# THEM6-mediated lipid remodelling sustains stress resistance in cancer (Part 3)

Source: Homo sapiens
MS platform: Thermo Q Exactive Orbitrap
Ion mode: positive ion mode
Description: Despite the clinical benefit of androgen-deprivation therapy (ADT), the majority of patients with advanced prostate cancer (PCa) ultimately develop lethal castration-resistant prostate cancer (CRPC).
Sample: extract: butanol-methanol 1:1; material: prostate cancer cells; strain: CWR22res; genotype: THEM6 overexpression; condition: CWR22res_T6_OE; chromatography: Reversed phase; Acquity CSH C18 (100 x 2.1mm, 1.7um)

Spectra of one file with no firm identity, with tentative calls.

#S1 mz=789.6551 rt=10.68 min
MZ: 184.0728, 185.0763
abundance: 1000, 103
Likely the lipid PC O-37:1 (C45H90NO7P, [M+H]+). What was isolated is the M+1 isotope of that ion.

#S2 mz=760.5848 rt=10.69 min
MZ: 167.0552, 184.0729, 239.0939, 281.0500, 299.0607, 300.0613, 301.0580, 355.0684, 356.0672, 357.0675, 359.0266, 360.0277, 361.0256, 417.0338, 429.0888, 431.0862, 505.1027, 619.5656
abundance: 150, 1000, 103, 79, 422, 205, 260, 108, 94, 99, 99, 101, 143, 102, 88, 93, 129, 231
Ion formula C42H83NO8P+; adduct and structure open.

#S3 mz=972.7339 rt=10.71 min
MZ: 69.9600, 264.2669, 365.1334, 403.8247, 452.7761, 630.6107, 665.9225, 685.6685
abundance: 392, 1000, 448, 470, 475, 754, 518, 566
C54H102NO13+; most likely C54H101NO13 as [M+H]+. No structure assigned.

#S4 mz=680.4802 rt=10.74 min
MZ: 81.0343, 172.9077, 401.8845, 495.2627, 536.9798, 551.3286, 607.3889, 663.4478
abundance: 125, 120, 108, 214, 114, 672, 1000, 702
[M+NH4]+ of C42H63O4P, probably Tris(2,4-di-tert-butylphenyl)phosphate, CC(C)(C)c1ccc(OP(=O)(Oc2ccc(C(C)(C)C)cc2C(C)(C)C)Oc2ccc(C(C)(C)C)cc2C(C)(C)C)c(C(C)(C)C)c1.
Peak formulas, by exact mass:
  607.3889 C38H56O4P+ loss of C4H11N
  551.3286 C34H48O4P+
  495.2627 C30H40O4P+
Chance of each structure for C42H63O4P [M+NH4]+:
  Tris(2,4-di-tert-butylphenyl)phosphate, CC(C)(C)c1ccc(OP(=O)(Oc2ccc(C(C)(C)C)cc2C(C)(C)C)Oc2ccc(C(C)(C)C)cc2C(C)(C)C)c(C(C)(C)C)c1 71%
  tris(3,5-ditert-butylphenyl) phosphate, CC(C)(C)c1cc(OP(=O)(Oc2cc(C(C)(C)C)cc(C(C)(C)C)c2)Oc2cc(C(C)(C)C)cc(C(C)(C)C)c2)cc(C(C)(C)C)c1 4%
  none of these 25%

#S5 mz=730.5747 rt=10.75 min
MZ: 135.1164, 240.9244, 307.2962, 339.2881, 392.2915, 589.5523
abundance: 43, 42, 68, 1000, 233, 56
A weak lead: PE O-36:2, C41H80NO7P, [M+H]+.
Peak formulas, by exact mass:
  589.5523 C39H73O3+
  392.2915 C20H43NO4P+
  339.2881 C21H39O3+
  135.1164 C10H15+

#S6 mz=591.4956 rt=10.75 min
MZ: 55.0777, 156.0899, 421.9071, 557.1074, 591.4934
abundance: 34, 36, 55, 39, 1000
Ion formula C35H68NaO5+; adduct and structure open. This ion alone may not settle the call.

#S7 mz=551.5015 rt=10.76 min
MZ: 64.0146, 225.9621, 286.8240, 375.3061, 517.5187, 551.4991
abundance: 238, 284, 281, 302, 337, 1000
Likely inorganic or metal-containing ion.

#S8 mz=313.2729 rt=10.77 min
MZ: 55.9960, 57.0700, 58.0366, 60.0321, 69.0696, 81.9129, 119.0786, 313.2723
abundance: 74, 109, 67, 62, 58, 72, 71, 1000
Best ion formula, uncertain: C19H37O3+. May be an in-source fragment.
